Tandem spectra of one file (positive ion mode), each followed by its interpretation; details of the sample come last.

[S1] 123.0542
123.0542 100 precursor
106.0202 1
105.9988 2
99.0032 2
96.0434 18 C5H6NO+ loss of HCN
80.0492 44 C5H6N+ loss of HNCO
78.0342 6 C5H4N+ loss of CH3NO
ID: Likely Nicotinamide, NC(=O)c1cccnc1 (C6H6N2O, [M+H]+). Estimated probability 0.89. RT 0.5 min.
Candidates for C6H6N2O [M+H]+, with the chance of each: Nicotinamide, NC(=O)c1cccnc1, p=0.89; none of these, p=0.11

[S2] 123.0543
123.0535 100 precursor
117.0007 1
96.0395 5
85.9297 2
83.0587 4
81.0527 3
80.0491 66 C5H6N+ loss of HNCO
78.0334 12 C5H4N+ loss of CH3NO
ID: Likely Nicotinamide, NC(=O)c1cccnc1 (C6H6N2O, [M+H]+). Class: Pyridines and derivatives. Estimated probability 0.89. RT 0.5 min.
Candidates for C6H6N2O [M+H]+, with the chance of each: Nicotinamide, NC(=O)c1cccnc1, p=0.89; none of these, p=0.11

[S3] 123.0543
123.0547 100 precursor
106.0275 6 C6H4NO+ loss of NH3
105.0432 5 C6H5N2+ loss of H2O
96.0435 21 C5H6NO+ loss of HCN
80.0479 69 C5H6N+ loss of HNCO
78.0307 19
ID: Likely Nicotinamide, NC(=O)c1cccnc1 (C6H6N2O, [M+H]+). A better scan would help confirm this. Estimated probability 0.73. RT 0.5 min.
Candidates for C6H6N2O [M+H]+, with the chance of each: Nicotinamide, NC(=O)c1cccnc1, p=0.73; none of these, p=0.27

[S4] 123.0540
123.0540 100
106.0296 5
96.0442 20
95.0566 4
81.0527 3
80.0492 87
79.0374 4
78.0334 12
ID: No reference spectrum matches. Formula: undetermined. Precursor loses CH3NO to 78.0334. Low-mass fragments fit 96.0442 C5H6NO+, 80.0492 C5H6N+, 78.0334 C5H4N+. RT 0.6 min.

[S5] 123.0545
123.0547 100 precursor
105.0458 6
99.0018 5
96.0426 18
95.0542 6
80.0486 87 C5H6N+ loss of HNCO
78.0322 25
ID: Likely Nicotinamide, NC(=O)c1cccnc1 (C6H6N2O, [M+H]+). A better scan would help confirm this. Estimated probability 0.73. RT 0.6 min.
Candidates for C6H6N2O [M+H]+, with the chance of each: Nicotinamide, NC(=O)c1cccnc1, p=0.73; none of these, p=0.27

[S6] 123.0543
123.0538 100 precursor
121.0400 5
105.0414 4
97.9678 5
81.0537 4
80.0495 83 C5H6N+ loss of HNCO
78.0332 3
ID: Likely Nicotinamide, NC(=O)c1cccnc1 (C6H6N2O, [M+H]+). Estimated probability 0.86. RT 0.6 min.
Candidates for C6H6N2O [M+H]+, with the chance of each: Nicotinamide, NC(=O)c1cccnc1, p=0.86; none of these, p=0.14

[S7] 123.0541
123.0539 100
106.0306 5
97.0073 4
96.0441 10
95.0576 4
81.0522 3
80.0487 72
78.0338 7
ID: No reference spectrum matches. Formula: undetermined. Precursor loses HNCO to 80.0487. Low-mass fragments fit 96.0441 C5H6NO+, 80.0487 C5H6N+, 78.0338 C5H4N+. RT 0.6 min.

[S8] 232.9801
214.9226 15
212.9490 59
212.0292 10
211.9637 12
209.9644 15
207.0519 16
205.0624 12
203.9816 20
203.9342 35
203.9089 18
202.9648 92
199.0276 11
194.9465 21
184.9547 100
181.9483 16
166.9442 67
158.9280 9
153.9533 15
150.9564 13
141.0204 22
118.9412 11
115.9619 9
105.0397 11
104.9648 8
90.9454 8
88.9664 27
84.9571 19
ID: Likely inorganic or metal-containing ion. Estimated probability 0.65. RT 0.6 min.

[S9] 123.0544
123.0542 100 precursor
97.0004 5
96.0445 23 C5H6NO+ loss of HCN
81.0479 4
81.0368 5
80.0481 71 C5H6N+ loss of HNCO
79.0420 3
78.9965 3
78.0334 15 C5H4N+ loss of CH3NO
ID: Likely Nicotinamide, NC(=O)c1cccnc1 (C6H6N2O, [M+H]+). A better scan would help confirm this. Estimated probability 0.77. RT 0.6 min.
Candidates for C6H6N2O [M+H]+, with the chance of each: Nicotinamide, NC(=O)c1cccnc1, p=0.77; none of these, p=0.23

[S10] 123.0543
123.0548 100 precursor
106.0263 2
105.0421 2
96.0441 16 C5H6NO+ loss of HCN
95.0609 7
95.0139 3
80.0494 59 C5H6N+ loss of HNCO
78.0325 10 C5H4N+ loss of CH3NO
ID: Likely Nicotinamide, NC(=O)c1cccnc1 (C6H6N2O, [M+H]+). Class: Pyridines and derivatives. Estimated probability 0.89. RT 0.7 min.
Candidates for C6H6N2O [M+H]+, with the chance of each: Nicotinamide, NC(=O)c1cccnc1, p=0.89; none of these, p=0.11

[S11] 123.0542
123.0537 100 precursor
99.1226 4
96.0442 21 C5H6NO+ loss of HCN
95.0603 3
83.0568 5
81.0507 8
80.0489 70 C5H6N+ loss of HNCO
79.0428 4
78.0341 11 C5H4N+ loss of CH3NO
ID: Likely Nicotinamide, NC(=O)c1cccnc1 (C6H6N2O, [M+H]+). Class: Pyridines and derivatives. Estimated probability 0.89. RT 0.7 min.
Candidates for C6H6N2O [M+H]+, with the chance of each: Nicotinamide, NC(=O)c1cccnc1, p=0.89; none of these, p=0.11

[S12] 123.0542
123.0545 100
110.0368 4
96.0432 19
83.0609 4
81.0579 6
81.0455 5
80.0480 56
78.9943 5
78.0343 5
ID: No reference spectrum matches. Formula: undetermined. Precursor loses HCN to 96.0432, HNCO to 80.0480. RT 0.7 min.

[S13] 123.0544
123.0544 100 precursor
97.0095 9
96.0416 11
80.0487 90 C5H6N+ loss of HNCO
78.0330 18 C5H4N+ loss of CH3NO
ID: Likely Nicotinamide, NC(=O)c1cccnc1 (C6H6N2O, [M+H]+). Class: Pyridines and derivatives. Estimated probability 0.89. RT 0.7 min.
Candidates for C6H6N2O [M+H]+, with the chance of each: Nicotinamide, NC(=O)c1cccnc1, p=0.89; none of these, p=0.11

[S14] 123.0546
123.0539 100 precursor
106.0267 9
104.0117 3
96.0426 16
88.9060 4
80.0485 62 C5H6N+ loss of HNCO
78.0338 15 C5H4N+ loss of CH3NO
ID: Likely Nicotinamide, NC(=O)c1cccnc1 (C6H6N2O, [M+H]+). Class: Pyridines and derivatives. Estimated probability 0.89. RT 0.7 min.
Candidates for C6H6N2O [M+H]+, with the chance of each: Nicotinamide, NC(=O)c1cccnc1, p=0.89; none of these, p=0.11

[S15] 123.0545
123.0544 100 precursor
106.0296 4
105.0413 4
96.0449 17
95.0590 5 C5H7N2+ loss of CO
80.0483 73 C5H6N+ loss of HNCO
79.0561 4
78.0334 14 C5H4N+ loss of CH3NO
ID: Likely Nicotinamide, NC(=O)c1cccnc1 (C6H6N2O, [M+H]+). Class: Pyridines and derivatives. Estimated probability 0.89. RT 0.8 min.
Candidates for C6H6N2O [M+H]+, with the chance of each: Nicotinamide, NC(=O)c1cccnc1, p=0.89; none of these, p=0.11

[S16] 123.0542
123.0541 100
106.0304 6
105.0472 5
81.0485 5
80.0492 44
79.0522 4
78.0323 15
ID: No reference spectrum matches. Formula: undetermined. Precursor loses HNCO to 80.0492, CH3NO to 78.0323. Low-mass fragments fit 80.0492 C5H6N+. RT 0.8 min.

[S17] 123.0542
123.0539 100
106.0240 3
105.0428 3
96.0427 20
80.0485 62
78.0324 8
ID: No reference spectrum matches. Formula: undetermined. Precursor loses HCN to 96.0427, HNCO to 80.0485, CH3NO to 78.0324. Low-mass fragments fit 80.0485 C5H6N+. RT 0.8 min.

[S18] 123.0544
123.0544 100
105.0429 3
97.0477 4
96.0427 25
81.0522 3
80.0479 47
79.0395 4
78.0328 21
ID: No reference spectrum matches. Formula: undetermined. Precursor loses HCN to 96.0427, HNCO to 80.0479, CH3NO to 78.0328. Low-mass fragments fit 78.0328 C5H4N+. RT 0.8 min.

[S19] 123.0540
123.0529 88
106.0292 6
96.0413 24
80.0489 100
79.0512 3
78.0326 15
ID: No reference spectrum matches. Formula: undetermined. Precursor loses HNCO to 80.0489, CH3NO to 78.0326. Low-mass fragments fit 80.0489 C5H6N+, 78.0326 C5H4N+. RT 0.9 min.

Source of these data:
Mass spectrometer: maXis
Sample: run type: blank
Data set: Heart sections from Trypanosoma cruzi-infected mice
